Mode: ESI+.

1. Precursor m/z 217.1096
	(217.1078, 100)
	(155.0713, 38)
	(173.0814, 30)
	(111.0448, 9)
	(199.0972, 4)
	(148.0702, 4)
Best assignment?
Low-mass fragments fit 155.0713 C8H11O3+, 111.0448 C6H7O2+. No confident formula. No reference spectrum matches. RT = 0.9 min

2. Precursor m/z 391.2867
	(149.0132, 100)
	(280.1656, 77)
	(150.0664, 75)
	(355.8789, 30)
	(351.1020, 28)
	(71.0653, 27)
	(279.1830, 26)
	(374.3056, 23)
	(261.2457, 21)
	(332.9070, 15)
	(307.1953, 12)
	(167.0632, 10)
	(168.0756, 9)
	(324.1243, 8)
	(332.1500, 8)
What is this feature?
Ion formula probably C24H39O4+. A better scan would help confirm this. Some main peaks are unassigned, so the spectrum may be mixed. RT = 0.9 min

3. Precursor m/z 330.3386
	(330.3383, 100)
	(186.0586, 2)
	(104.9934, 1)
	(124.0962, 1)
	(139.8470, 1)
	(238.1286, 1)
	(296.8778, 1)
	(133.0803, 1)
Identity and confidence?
Ion formula probably C20H44NO2+. RT = 1.5 min

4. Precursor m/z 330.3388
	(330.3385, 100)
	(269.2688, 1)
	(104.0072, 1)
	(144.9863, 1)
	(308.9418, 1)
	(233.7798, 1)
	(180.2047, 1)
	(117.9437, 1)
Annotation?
Ion formula probably C20H44NO2+. A better scan would help confirm this. RT = 1.3 min

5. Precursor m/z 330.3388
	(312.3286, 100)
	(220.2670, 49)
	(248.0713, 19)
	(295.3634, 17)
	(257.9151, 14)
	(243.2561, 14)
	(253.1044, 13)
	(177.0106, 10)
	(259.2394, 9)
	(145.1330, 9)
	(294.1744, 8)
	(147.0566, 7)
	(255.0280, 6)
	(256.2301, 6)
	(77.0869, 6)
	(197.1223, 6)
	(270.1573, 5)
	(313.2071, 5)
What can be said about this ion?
Ion formula C20H44NO2+; adduct and structure open. A better scan would help confirm this. Confidence 0.90. RT = 1.3 min.
Fragment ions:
  m/z 312.3286 C20H42NO+ loss of H2O

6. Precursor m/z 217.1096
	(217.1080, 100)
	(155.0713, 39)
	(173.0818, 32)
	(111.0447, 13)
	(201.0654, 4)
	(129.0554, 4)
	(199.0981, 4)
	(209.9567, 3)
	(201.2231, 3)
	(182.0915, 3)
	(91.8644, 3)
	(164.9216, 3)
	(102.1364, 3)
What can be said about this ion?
Low-mass fragments fit 173.0818 C8H13O4+, 155.0713 C8H11O3+, 129.0554 C6H9O3+, 111.0447 C6H7O2+. No confident formula. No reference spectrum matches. RT = 1.4 min

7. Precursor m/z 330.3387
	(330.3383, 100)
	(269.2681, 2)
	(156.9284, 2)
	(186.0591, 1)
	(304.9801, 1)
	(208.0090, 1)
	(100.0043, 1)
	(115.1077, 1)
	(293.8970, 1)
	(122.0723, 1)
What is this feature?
Ion formula C20H44NO2+; adduct and structure open. A better scan would help confirm this. RT = 1.0 min

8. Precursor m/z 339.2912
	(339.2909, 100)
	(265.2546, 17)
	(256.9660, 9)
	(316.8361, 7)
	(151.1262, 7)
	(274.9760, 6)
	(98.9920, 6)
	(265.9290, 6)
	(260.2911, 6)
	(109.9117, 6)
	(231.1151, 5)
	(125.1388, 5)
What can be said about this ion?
Likely formula C21H38O3 ([M+H]+, ion C21H39O3+). RT = 1.0 min

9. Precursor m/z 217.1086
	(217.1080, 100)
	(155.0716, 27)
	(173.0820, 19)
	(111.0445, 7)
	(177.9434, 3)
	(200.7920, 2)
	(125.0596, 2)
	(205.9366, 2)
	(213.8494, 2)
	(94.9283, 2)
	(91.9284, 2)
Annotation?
Low-mass fragments fit 173.0820 C8H13O4+, 155.0716 C8H11O3+, 111.0445 C6H7O2+. Formula candidates: C10H17O5+ (score 0.34, explains 54%). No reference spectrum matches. RT = 1.0 min

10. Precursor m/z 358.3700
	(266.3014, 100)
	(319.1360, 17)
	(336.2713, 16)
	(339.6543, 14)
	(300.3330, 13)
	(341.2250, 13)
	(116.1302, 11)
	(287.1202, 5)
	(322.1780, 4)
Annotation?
Ion formula probably C22H48NO2+. Some main peaks are unassigned, so the spectrum may be mixed. RT = 1.2 min

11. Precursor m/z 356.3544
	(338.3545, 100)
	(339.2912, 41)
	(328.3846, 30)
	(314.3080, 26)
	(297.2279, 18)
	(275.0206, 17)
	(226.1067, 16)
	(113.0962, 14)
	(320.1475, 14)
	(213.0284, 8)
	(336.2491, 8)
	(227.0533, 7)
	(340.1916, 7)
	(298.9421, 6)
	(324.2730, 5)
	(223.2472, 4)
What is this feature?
Ion formula C22H46NO2+; adduct and structure open. A better scan would help confirm this. Some main peaks are unassigned, so the spectrum may be mixed. RT = 0.8 min

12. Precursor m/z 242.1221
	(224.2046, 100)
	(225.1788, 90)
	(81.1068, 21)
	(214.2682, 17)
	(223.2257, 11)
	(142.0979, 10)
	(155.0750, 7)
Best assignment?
Ion formula probably C12H20NO2S+. A better scan would help confirm this. Some main peaks are unassigned, so the spectrum may be mixed. RT = 1.5 min

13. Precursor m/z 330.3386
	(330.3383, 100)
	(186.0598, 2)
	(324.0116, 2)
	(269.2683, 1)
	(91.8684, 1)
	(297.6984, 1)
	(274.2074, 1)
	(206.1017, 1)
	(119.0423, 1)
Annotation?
Ion formula probably C20H44NO2+. RT = 1.1 min

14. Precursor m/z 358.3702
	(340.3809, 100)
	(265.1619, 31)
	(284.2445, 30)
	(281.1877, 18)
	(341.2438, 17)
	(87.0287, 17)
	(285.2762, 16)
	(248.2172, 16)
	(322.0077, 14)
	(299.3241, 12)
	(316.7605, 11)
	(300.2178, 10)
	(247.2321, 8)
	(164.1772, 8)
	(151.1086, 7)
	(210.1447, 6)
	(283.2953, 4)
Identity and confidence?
Ion formula probably C22H48NO2+. A better scan would help confirm this. Some main peaks are unassigned, so the spectrum may be mixed. RT = 0.8 min

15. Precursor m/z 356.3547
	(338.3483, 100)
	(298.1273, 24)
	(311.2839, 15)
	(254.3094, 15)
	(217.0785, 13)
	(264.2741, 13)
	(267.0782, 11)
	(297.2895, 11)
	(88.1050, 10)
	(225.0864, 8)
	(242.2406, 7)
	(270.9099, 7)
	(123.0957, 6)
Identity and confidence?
Ion formula probably C22H46NO2+. A better scan would help confirm this. RT = 1.3 min

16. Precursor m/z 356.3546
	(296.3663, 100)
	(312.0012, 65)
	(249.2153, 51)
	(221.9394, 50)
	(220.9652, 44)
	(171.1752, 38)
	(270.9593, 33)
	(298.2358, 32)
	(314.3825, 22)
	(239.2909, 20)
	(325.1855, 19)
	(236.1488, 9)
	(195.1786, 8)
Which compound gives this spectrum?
Ion formula probably C22H46NO2+. A better scan would help confirm this. Some main peaks are unassigned, so the spectrum may be mixed. RT = 0.9 min

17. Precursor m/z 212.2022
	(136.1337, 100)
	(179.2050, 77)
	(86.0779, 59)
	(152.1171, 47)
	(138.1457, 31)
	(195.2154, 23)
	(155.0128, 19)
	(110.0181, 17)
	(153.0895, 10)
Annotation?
Ion formula probably C13H26NO+. A better scan would help confirm this. Some main peaks are unassigned, so the spectrum may be mixed. RT = 1.0 min

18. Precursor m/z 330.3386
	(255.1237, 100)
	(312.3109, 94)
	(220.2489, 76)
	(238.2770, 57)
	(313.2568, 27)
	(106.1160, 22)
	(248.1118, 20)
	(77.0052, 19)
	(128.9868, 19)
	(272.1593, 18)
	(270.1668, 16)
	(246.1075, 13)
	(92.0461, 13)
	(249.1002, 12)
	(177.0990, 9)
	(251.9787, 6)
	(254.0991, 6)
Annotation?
Ion formula probably C20H44NO2+. Some main peaks are unassigned, so the spectrum may be mixed. RT = 1.1 min

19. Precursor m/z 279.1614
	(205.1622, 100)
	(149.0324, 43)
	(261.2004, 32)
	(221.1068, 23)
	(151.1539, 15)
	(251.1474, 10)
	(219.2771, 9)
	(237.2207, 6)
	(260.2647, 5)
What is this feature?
Ion formula probably C16H23O4+. A better scan would help confirm this. Some main peaks are unassigned, so the spectrum may be mixed. RT = 1.4 min

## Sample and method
Sample origin: Homo sapiens
Acquired on: LTQ Orbitrap Velos
Preparation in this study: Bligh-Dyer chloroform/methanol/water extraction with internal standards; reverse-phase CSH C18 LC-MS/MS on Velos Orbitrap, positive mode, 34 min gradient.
Sample: treatment: viral protein NSP11 plasmid; material: cells; strain: HEK293T; time: 48 h
Data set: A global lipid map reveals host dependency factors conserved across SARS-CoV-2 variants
